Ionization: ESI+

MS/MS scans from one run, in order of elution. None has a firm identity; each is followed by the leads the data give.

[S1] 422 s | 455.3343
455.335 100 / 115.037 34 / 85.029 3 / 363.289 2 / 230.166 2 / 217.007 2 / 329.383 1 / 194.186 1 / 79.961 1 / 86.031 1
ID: Ion formula probably C24H48NaO6+. Estimated probability 0.78.
Assigned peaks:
  m/z 85.029 C4H5O2+
  m/z 115.037 C3H8NaO3+
  m/z 363.289 C23H39O3+ (loss of CH9NaO3)
  m/z 455.335 precursor

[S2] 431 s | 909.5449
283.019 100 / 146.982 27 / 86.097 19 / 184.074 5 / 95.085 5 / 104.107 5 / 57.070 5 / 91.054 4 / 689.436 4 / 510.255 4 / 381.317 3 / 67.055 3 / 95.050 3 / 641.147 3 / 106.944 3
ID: Small ions: 95.085 C7H11+, 86.097 C5H12N+. No confident formula. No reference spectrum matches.

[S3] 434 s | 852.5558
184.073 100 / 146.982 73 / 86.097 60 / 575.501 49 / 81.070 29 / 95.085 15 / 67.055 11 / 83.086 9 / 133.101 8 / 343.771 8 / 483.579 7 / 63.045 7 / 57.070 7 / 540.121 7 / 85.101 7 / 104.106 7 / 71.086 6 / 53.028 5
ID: Small ions: 133.101 C10H13+, 95.085 C7H11+, 86.097 C5H12N+, 85.101 C6H13+, 83.086 C6H11+, 81.070 C6H9+, 71.086 C5H11+, 67.055 C5H7+, 63.045 C2H7O2+, 57.070 C4H9+. No confident formula. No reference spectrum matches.

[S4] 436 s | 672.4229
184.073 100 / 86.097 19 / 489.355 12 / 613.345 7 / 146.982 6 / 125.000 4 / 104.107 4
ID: Ion formula probably C33H64NNaO9P+. Class: Glycerophospholipids. Estimated probability 0.63.
Assigned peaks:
  m/z 86.097 C5H12N+
  m/z 146.982 C2H5NaO4P+
  m/z 613.345 C30H55NaO9P+ (loss of C3H9N)

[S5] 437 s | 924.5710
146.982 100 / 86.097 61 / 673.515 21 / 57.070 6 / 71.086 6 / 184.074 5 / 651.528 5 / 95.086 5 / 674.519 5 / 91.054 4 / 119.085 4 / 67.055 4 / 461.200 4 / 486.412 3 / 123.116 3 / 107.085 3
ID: Small ions: 95.086 C7H11+, 86.097 C5H12N+, 71.086 C5H11+, 57.070 C4H9+. No confident formula. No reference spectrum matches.

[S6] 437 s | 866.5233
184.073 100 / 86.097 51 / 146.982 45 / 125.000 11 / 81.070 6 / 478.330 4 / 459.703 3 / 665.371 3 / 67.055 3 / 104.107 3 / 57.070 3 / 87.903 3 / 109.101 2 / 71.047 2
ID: Small ions: 86.097 C5H12N+, 81.070 C6H9+. No confident formula. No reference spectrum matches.

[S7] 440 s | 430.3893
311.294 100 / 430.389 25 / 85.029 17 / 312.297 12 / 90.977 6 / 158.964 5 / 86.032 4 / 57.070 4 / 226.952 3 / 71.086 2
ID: Ion formula probably C25H52NO4+. Estimated probability 0.87.
Ranked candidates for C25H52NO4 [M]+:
  0.45 bis(2-hydroxyethyl)-methyl-(2-octadecanoyloxyethyl)azanium, CCCCCCCCCCCCCCCCCC(=O)OCC[N+](C)(CCO)CCO
  0.55 none of these
Assigned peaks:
  m/z 85.029 C4H5O2+
  m/z 311.294 C20H39O2+ (loss of C5H13NO2)
  m/z 430.389 precursor

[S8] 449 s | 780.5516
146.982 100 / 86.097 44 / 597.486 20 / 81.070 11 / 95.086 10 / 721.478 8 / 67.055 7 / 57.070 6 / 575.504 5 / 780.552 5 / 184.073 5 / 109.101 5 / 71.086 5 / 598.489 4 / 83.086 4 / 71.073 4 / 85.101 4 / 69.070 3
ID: C42H80NNaO8P+; most likely C42H80NO8P as [M+Na]+. No structure assigned. Class: Glycerophospholipids. Estimated probability 0.82.
Assigned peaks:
  m/z 57.070 C4H9+
  m/z 67.055 C5H7+
  m/z 71.086 C5H11+
  m/z 81.070 C6H9+
  m/z 86.097 C5H12N+
  m/z 95.086 C7H11+
  m/z 109.101 C8H13+
  m/z 146.982 C2H5NaO4P+
  m/z 575.504 C37H67O4+
  m/z 721.478 C39H71NaO8P+ (loss of C3H9N)
  m/z 780.552 precursor

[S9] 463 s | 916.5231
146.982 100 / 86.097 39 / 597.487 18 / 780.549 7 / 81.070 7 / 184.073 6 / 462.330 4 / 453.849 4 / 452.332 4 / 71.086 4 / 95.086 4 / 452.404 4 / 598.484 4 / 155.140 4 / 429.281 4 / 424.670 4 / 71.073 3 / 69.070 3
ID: Small ions: 86.097 C5H12N+, 81.070 C6H9+. No confident formula. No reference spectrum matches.

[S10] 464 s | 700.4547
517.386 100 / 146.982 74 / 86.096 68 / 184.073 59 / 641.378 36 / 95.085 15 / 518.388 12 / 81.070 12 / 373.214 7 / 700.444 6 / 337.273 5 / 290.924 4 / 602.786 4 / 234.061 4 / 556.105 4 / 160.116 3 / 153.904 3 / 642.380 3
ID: Tentatively the lipid PC 27:1;O (C35H68NO9P, [M+Na]+). Estimated probability 0.61.
Assigned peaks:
  m/z 81.070 C6H9+
  m/z 86.096 C5H12N+
  m/z 95.085 C7H11+
  m/z 146.982 C2H5NaO4P+
  m/z 517.386 C30H54NaO5+ (loss of C5H14NO4P)
  m/z 641.378 C32H59NaO9P+ (loss of C3H9N)
  m/z 700.444 precursor

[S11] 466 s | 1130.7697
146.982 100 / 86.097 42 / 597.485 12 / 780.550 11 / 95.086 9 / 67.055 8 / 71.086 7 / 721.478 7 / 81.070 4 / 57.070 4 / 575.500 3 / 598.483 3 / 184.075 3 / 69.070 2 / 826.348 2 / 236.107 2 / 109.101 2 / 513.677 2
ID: Small ions: 95.086 C7H11+, 86.097 C5H12N+, 71.086 C5H11+, 67.055 C5H7+. No confident formula. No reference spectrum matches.

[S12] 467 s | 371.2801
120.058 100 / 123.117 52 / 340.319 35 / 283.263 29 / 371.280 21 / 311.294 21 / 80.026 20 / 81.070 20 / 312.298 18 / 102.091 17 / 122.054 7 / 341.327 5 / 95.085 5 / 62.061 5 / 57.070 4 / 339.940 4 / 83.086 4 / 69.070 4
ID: Small ions: 123.117 C9H15+, 102.091 C5H12NO+, 81.070 C6H9+. No confident formula. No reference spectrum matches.

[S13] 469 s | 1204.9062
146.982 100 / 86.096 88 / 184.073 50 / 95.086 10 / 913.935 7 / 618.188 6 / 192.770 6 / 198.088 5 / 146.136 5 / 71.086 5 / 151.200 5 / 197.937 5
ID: Small ions: 95.086 C7H11+, 86.096 C5H12N+, 71.086 C5H11+. No confident formula. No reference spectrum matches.

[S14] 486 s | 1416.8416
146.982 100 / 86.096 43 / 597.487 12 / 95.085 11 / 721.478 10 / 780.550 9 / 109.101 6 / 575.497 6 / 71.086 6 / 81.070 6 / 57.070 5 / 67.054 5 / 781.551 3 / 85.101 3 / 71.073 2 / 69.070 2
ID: Small ions: 109.101 C8H13+, 95.085 C7H11+, 86.096 C5H12N+, 81.070 C6H9+, 71.086 C5H11+, 67.054 C5H7+, 57.070 C4H9+. Possible markers: 86.096 (leucine or isoleucine immonium). No confident formula. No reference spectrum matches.

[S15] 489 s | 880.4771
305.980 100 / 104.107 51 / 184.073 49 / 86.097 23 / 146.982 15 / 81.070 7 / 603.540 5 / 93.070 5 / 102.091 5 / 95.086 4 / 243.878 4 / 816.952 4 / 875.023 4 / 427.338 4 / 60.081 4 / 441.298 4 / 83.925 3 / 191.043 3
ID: Small ions: 104.107 C5H14NO+, 86.097 C5H12N+, 81.070 C6H9+. Possible markers: 104.107 (choline). No confident formula. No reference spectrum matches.

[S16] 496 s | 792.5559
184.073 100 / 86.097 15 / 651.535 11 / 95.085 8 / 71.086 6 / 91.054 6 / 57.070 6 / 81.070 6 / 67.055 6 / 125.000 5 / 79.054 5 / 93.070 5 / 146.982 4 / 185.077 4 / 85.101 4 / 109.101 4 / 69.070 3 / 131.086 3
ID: Ion formula probably C45H79NO8P+. Class: Glycerophospholipids. Estimated probability 0.85.
Assigned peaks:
  m/z 57.070 C4H9+
  m/z 67.055 C5H7+
  m/z 71.086 C5H11+
  m/z 79.054 C6H7+
  m/z 81.070 C6H9+
  m/z 86.097 C5H12N+
  m/z 91.054 C7H7+
  m/z 93.070 C7H9+
  m/z 95.085 C7H11+
  m/z 125.000 C2H6O4P+
  m/z 184.073 C5H15NO4P+
  m/z 651.535 C43H71O4+ (loss of C2H8NO4P)

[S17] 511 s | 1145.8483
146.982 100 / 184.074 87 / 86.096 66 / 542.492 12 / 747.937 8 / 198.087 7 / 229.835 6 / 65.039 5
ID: Small ions: 86.096 C5H12N+, 65.039 C5H5+. No confident formula. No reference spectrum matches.

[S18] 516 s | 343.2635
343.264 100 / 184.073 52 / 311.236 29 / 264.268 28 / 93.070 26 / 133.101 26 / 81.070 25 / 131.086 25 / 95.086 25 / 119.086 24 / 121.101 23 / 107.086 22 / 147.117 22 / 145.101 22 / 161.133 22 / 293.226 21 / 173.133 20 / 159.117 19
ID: Mass differences fit CH4O to 311.236. Small ions: 173.133 C13H17+, 161.133 C12H17+, 159.117 C12H15+, 147.117 C11H15+, 145.101 C11H13+, 133.101 C10H13+, 131.086 C10H11+, 121.101 C9H13+, 119.086 C9H11+, 107.086 C8H11+, 95.086 C7H11+, 93.070 C7H9+, 81.070 C6H9+. No confident formula. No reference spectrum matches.

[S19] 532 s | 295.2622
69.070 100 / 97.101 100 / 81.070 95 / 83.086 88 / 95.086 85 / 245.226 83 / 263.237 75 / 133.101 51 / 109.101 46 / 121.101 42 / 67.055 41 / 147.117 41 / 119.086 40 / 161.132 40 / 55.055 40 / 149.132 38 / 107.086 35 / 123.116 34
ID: Tentatively the lipid FA 18:1;O methyl ester (C19H36O3, [M+H-H2O]+). Estimated probability 0.66.
Assigned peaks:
  m/z 55.055 C4H7+
  m/z 67.055 C5H7+
  m/z 69.070 C5H9+
  m/z 81.070 C6H9+
  m/z 83.086 C6H11+
  m/z 95.086 C7H11+
  m/z 97.101 C7H13+ (loss of C12H22O2)
  m/z 107.086 C8H11+ (loss of C11H24O2)
  m/z 109.101 C8H13+ (loss of C11H22O2)
  m/z 119.086 C9H11+ (loss of C10H24O2)
  m/z 121.101 C9H13+ (loss of C10H22O2)
  m/z 123.116 C9H15+ (loss of C10H20O2)
  m/z 133.101 C10H13+ (loss of C9H22O2)
  m/z 147.117 C11H15+ (loss of C8H20O2)
  m/z 149.132 C11H17+ (loss of C8H18O2)
  m/z 161.132 C12H17+ (loss of C7H18O2)
  m/z 245.226 C18H29+ (loss of CH6O2)
  m/z 263.237 C18H31O+ (loss of CH4O)

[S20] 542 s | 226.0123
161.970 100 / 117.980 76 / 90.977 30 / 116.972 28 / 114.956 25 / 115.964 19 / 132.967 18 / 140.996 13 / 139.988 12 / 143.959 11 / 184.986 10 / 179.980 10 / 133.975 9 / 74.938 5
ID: Likely inorganic or metal-containing ion. Estimated probability 0.80.

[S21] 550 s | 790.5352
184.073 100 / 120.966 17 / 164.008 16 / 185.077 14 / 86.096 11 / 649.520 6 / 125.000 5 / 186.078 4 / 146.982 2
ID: Ion formula probably C43H78NNaO8P+. Estimated probability 0.77.
Assigned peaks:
  m/z 86.096 C5H12N+
  m/z 164.008 C2H8NNaO4P+

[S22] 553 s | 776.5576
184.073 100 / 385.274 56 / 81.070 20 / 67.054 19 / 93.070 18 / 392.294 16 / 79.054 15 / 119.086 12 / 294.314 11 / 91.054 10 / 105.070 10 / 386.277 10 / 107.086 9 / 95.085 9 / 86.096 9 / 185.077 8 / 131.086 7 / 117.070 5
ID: Ion formula probably C45H79NO7P+. Class: Glycerophospholipids. Estimated probability 0.85.
Assigned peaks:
  m/z 67.054 C5H7+
  m/z 79.054 C6H7+
  m/z 81.070 C6H9+
  m/z 86.096 C5H12N+
  m/z 91.054 C7H7+
  m/z 93.070 C7H9+
  m/z 95.085 C7H11+
  m/z 105.070 C8H9+
  m/z 107.086 C8H11+
  m/z 117.070 C9H9+
  m/z 119.086 C9H11+
  m/z 131.086 C10H11+
  m/z 184.073 C5H15NO4P+
  m/z 294.314 C20H40N+
  m/z 385.274 C25H37O3+
